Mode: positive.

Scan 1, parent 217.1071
picco 55.0547: 2.2
picco 69.0338: 5.9 <C4H5O+>
picco 83.0493: 4.0
picco 89.0597: 3.9
picco 101.0598: 3.8
picco 111.0442: 17.2 <C6H7O2+>
picco 112.0476: 1.1
picco 113.0598: 100.0 <C6H9O2+>
picco 127.0756: 1.2
picco 129.0548: 4.2 <C6H9O3+ (loss of C4H8O2)>
picco 155.0704: 24.3 <C8H11O3+ (loss of C2H6O2)>
picco 156.0738: 1.9
picco 173.0811: 22.3 <C8H13O4+ (loss of C2H4O)>
picco 174.0844: 2.5
picco 199.0969: 2.6
picco 217.1071: 16.4 <C10H17O5+ precursor>
-> Tentatively Lactone G (AA-DEG), O=C1CCCCC(=O)OCCOCCO1 or a related isomer (C10H16O5, [M+H]+). Observed at 2.8 min.
Chance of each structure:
  Lactone G (AA-DEG), O=C1CCCCC(=O)OCCOCCO1 as [M+H]+ 0.30
  bis(2-hydroxyethyl) hexanedioate, O=C(CCCCC(=O)OCCO)OCCO as [M+H-H2O]+ 0.21
  something else 0.49

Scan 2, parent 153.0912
picco 67.0546: 15.4 <C5H7+ (loss of C4H6O2)>
picco 72.9374: 38.9
picco 81.0701: 10.3 <C6H9+ (loss of C3H4O2)>
picco 93.0699: 23.9 <C7H9+ (loss of C2H4O2)>
picco 95.0491: 25.1 <C6H7O+ (loss of C3H6O)>
picco 95.0856: 11.9 <C7H11+ (loss of C2H2O2)>
picco 102.0220: 11.9
picco 107.0856: 14.6 <C8H11+ (loss of CH2O2)>
picco 108.0444: 15.1
picco 109.1015: 13.9 <C8H13+ (loss of CO2)>
picco 111.0442: 30.9 <C6H7O2+ (loss of C3H6)>
picco 111.0806: 50.5 <C7H11O+ (loss of C2H2O)>
picco 113.0599: 11.2 <C6H9O2+ (loss of C3H4)>
picco 113.9639: 100.0
picco 125.0600: 23.3 <C7H9O2+ (loss of C2H4)>
picco 130.0171: 25.8
picco 131.9745: 25.4
picco 153.0912: 29.6 <C9H13O2+ precursor>
-> Ion C9H13O2+, likely [M+H]+ of C9H12O2; structure open. Observed at 2.9 min.
Chance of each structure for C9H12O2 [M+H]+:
  2-Propenyl 2,4-hexadienoate, C=CCOC(=O)C=CC=CC 0.08
  4-(5-methyl-2-furanyl)-2-butanone, CC(=O)CCc1ccc(C)o1 0.03
  something else 0.89

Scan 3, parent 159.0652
picco 55.0547: 1.4
picco 55.9349: 2.8
picco 57.0340: 100.0 <C3H5O+>
picco 58.0374: 3.4
picco 61.0288: 11.4 <C2H5O2+ (loss of C5H6O2)>
picco 69.0702: 1.3
picco 72.9373: 1.4
picco 83.0855: 2.1
picco 90.9766: 2.2
picco 98.0965: 1.4
picco 98.9753: 1.0
picco 99.0441: 5.6 <C5H7O2+ (loss of C2H4O2)>
picco 106.9920: 1.1
picco 113.9638: 10.5
picco 117.0548: 11.5 <C5H9O3+ (loss of C2H2O)>
picco 128.9510: 3.1
picco 131.9743: 3.6
picco 159.0652: 70.9 <C7H11O4+ precursor>
-> Ion formula probably C7H11O4+. May be an in-source fragment. Observed at 2.9 min.

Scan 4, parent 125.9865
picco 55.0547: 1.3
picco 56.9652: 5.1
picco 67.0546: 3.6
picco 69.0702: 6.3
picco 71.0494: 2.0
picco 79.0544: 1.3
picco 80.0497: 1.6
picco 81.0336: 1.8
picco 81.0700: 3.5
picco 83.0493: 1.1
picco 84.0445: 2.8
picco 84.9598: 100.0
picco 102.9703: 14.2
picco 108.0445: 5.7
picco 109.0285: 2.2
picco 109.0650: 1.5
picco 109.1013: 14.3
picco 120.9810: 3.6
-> Likely calcium adduct ion: CaC3H4NO2+. Observed at 2.9 min.

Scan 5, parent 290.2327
picco 58.0656: 100.0 <C3H8N+>
picco 64.9778: 16.0
picco 72.0811: 15.3 <C4H10N+>
picco 86.0965: 7.2 <C5H12N+>
picco 90.9767: 6.2
picco 95.0853: 6.1 <C7H11+>
picco 97.0648: 8.4 <C6H9O+>
picco 109.0651: 7.2 <C7H9O+>
picco 111.0805: 7.4 <C7H11O+>
picco 113.0598: 11.6 <C6H9O2+>
picco 151.1118: 6.3 <C10H15O+>
picco 165.0912: 19.3
picco 179.0016: 8.3
picco 187.0787: 9.1
picco 197.0128: 20.5
picco 239.1095: 9.2
picco 251.0222: 9.1
picco 257.1198: 24.8
-> Ion formula probably C15H32NO4+. Observed at 3.0 min.

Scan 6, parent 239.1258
picco 59.0496: 12.6 <C3H7O+>
picco 89.0598: 22.1 <C4H9O2+>
picco 97.0649: 32.4 <C6H9O+>
picco 99.0441: 12.5 <C5H7O2+>
picco 105.0336: 18.2 <C7H5O+>
picco 109.1015: 12.8 <C8H13+>
picco 121.1014: 34.1 <C9H13+>
picco 123.0806: 100.0 <C8H11O+>
picco 124.0840: 13.0
picco 125.0964: 17.6 <C8H13O+>
picco 139.1122: 17.7 <C9H15O+>
picco 143.1069: 18.1 <C8H15O2+ (loss of C3H5NaO2)>
picco 163.0753: 23.8
picco 163.1120: 12.1 <C11H15O+ (loss of H5NaO3)>
picco 165.0894: 14.6 <C8H14NaO2+ (loss of C3H6O2)>
picco 167.1545: 16.1
picco 199.0870: 42.3
picco 239.1257: 78.4 <C11H20NaO4+ precursor>
-> Ion formula probably C11H20NaO4+. Another ion of the same compound would help confirm this. Observed at 3.1 min.

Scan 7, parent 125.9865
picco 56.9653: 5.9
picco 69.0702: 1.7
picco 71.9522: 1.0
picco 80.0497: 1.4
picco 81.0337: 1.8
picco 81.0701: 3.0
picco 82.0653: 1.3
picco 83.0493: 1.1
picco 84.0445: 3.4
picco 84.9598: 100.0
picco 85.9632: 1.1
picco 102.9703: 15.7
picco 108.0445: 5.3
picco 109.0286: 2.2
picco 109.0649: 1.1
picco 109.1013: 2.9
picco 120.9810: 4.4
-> Likely calcium adduct ion: CaC3H4NO2+. Observed at 3.1 min.

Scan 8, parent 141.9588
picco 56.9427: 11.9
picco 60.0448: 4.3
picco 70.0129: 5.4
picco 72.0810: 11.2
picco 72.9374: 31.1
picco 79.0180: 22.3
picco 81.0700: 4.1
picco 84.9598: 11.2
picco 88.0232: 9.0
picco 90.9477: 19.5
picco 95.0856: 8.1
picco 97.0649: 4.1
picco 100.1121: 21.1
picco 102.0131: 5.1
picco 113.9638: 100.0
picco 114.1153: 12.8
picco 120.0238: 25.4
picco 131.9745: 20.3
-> Likely iron adduct ion: FeC3H4NO2+. Observed at 3.2 min.

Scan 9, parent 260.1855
picco 58.0656: 18.6
picco 59.0496: 96.2 <C3H7O+>
picco 85.0649: 17.3 <C5H9O+>
picco 95.0855: 19.4 <C7H11+>
picco 97.0648: 24.3 <C6H9O+>
picco 109.0649: 22.1 <C7H9O+>
picco 111.0806: 19.7 <C7H11O+>
picco 113.0598: 38.1 <C6H9O2+>
picco 125.0599: 17.4 <C7H9O2+>
picco 125.0964: 16.8 <C8H13O+>
picco 127.0755: 20.4 <C7H11O2+>
picco 179.1433: 20.4 <C12H19O+ (loss of CH7NO3)>
picco 185.0713: 94.6
picco 197.1176: 18.6 <C11H17O3+ (loss of C2H9NO)>
picco 198.1493: 20.6 <C11H20NO2+ (loss of C2H6O2)>
picco 203.0818: 100.0
picco 207.1384: 30.7 <C13H19O2+ (loss of 2 H2O + NH3)>
picco 225.1488: 64.3 <C13H21O3+ (loss of H2O + NH3)>
-> Ion formula probably C13H26NO4+. Observed at 3.2 min.

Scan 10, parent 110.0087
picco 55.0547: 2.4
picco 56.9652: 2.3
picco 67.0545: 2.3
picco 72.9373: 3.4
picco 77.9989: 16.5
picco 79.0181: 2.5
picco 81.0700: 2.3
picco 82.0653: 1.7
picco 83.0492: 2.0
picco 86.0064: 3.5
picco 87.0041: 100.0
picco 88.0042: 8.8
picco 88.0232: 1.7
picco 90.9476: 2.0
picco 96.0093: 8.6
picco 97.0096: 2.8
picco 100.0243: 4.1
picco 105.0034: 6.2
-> Likely magnesium adduct ion: MgC3H4NO2+. Observed at 3.3 min.

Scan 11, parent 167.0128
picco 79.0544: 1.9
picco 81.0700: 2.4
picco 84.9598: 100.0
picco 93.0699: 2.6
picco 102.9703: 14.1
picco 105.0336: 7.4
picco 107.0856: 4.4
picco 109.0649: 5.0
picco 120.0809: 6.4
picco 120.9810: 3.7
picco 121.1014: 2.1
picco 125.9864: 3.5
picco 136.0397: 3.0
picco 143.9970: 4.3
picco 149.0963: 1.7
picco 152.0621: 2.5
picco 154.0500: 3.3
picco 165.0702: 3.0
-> Likely calcium adduct ion: CaC5H7N2O2+. Observed at 3.3 min.

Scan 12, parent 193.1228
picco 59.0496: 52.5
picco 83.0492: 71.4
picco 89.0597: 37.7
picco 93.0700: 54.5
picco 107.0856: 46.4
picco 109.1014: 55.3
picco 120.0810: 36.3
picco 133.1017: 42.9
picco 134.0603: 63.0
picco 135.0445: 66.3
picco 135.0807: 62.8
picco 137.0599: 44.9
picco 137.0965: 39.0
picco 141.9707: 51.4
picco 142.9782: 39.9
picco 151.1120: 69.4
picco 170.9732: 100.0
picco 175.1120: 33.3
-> Losses from the precursor: H2O to 175.1120, C2H2O to 151.1120, C4H8 to 137.0599, C2H4O2 to 133.1017. By mass alone: 151.1120 C10H15O+, 137.0965 C9H13O+, 135.0807 C9H11O+, 133.1017 C10H13+, 120.0810 C8H10N+, 109.1014 C8H13+, 107.0856 C8H11+, 93.0700 C7H9+, 89.0597 C4H9O2+, 83.0492 C5H7O+, 59.0496 C3H7O+. Possible markers: 120.0810 (phenylalanine immonium), 89.0597 (polyethylene glycol unit). Observed at 3.3 min.

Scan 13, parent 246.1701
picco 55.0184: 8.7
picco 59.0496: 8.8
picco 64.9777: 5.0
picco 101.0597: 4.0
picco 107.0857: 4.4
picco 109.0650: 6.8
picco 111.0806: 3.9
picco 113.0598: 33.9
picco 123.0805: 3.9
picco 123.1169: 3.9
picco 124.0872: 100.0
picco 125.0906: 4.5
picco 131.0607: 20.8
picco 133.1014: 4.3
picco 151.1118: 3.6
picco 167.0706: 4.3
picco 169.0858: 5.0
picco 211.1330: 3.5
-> Ion formula probably C12H24NO4+. This scan alone may not settle the call. Observed at 3.3 min.

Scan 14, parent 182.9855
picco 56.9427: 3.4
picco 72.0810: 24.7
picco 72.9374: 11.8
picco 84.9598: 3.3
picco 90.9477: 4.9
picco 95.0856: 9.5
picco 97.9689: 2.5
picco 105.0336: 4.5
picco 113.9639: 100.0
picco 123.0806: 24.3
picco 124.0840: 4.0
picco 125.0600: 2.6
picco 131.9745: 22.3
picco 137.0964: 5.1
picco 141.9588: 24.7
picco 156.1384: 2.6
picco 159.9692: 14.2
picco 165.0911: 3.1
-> Likely iron adduct ion: FeC5H7N2O2+. Observed at 3.5 min.

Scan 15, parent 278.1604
picco 58.0657: 2.4
picco 59.0496: 24.1 <C3H7O+>
picco 64.9779: 3.3
picco 73.0651: 17.0 <C4H9O+>
picco 80.9480: 14.9
picco 87.0441: 38.3 <C4H7O2+>
picco 87.0805: 15.4 <C5H11O+>
picco 90.9769: 4.8
picco 97.0650: 2.5
picco 105.0700: 8.1 <C8H9+>
picco 113.0598: 100.0 <C6H9O2+>
picco 114.0635: 6.2
picco 115.0757: 3.3
picco 117.0913: 3.1
picco 146.0813: 7.3
picco 149.0234: 8.3 <C8H5O3+>
picco 164.9305: 2.8
picco 167.0857: 12.8
-> Ion formula probably C12H24NO6+. Observed at 3.6 min.

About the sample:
Sample metadata: blank injection
